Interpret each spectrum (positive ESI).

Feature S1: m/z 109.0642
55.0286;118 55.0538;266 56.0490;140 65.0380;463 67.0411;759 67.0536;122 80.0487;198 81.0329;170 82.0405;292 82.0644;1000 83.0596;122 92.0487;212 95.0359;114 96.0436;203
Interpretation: Ion C7H9O+, likely [M+H]+ of C7H8O; structure open. Much of the strong signal is not assigned to this ion. Retention time: 7.8 min.

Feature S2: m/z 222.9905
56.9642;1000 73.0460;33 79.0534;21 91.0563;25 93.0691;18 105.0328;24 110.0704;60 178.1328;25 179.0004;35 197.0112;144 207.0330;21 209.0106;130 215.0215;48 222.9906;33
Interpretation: Probably not a sample metabolite as such: calcium adduct ion, CaC8H7O5+. Confidence 0.52. Retention time: 7.8 min.

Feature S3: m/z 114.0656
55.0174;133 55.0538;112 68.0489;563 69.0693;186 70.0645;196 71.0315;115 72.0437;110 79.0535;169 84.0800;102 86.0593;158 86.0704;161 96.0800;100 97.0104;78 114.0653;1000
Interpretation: Ion C4H8N3O+, likely [M+H]+ of C4H7N3O; structure open. Retention time: 7.8 min.

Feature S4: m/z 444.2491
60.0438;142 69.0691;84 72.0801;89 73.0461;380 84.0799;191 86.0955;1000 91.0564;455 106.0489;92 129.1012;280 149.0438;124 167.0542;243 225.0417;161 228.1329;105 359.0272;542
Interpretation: Small ions: 149.0438 C5H9O5+, 129.1012 C6H13N2O+, 106.0489 C3H8NO3+, 86.0955 C5H12N+, 84.0799 C5H10N+, 72.0801 C4H10N+, 69.0691 C5H9+, 60.0438 C2H6NO+. Commonly read as 86.0955 (leucine or isoleucine immonium), 84.0799 (lysine or pipecolate immonium), though other structures fit. Retention time: 7.8 min.

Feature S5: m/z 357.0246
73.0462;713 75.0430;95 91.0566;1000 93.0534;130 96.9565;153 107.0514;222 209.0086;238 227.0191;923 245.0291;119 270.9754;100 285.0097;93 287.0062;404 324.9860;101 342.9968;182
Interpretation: Small ions: 93.0534 C3H9O3+, 75.0430 C3H7O2+. Retention time: 7.8 min.

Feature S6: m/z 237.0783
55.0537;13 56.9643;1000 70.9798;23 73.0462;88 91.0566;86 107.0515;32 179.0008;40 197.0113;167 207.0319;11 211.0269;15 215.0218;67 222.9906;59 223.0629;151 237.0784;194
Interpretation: Reads as siloxane background ion. A better scan would help confirm this. Confidence 0.93. Retention time: 7.8 min.

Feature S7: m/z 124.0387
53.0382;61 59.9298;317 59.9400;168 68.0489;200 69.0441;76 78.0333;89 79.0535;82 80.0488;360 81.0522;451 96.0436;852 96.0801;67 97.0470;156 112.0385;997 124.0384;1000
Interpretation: Ion C6H6NO2+, likely [M+H]+ of C6H5NO2; structure open. Confidence 0.80. Retention time: 7.8 min.
Assigned peaks: 53.0382 C4H5+ loss of C2HNO2; 68.0489 C4H6N+ loss of C2O2; 78.0333 C5H4N+ loss of CH2O2; 80.0488 C5H6N+ loss of CO2; 96.0436 C5H6NO+ loss of CO; 124.0384 C6H6NO2+ (precursor)

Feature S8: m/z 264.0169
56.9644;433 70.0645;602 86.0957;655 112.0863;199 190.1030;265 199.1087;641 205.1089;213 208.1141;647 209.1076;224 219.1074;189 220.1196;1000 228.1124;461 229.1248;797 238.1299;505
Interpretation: Probably not a sample metabolite as such: calcium adduct ion, CaC10H10NO5+. A better scan would help confirm this. Confidence 0.84. Retention time: 7.8 min.

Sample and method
Source: Homo sapiens
Instrument: Orbitrap Fusion Lumos
This injection: extract: cold ethanol protein precipitation; group: suite 3 material A; material: plasma (NIST RM 8231 suite); method: C18 HSS T3, positive mode
Dataset: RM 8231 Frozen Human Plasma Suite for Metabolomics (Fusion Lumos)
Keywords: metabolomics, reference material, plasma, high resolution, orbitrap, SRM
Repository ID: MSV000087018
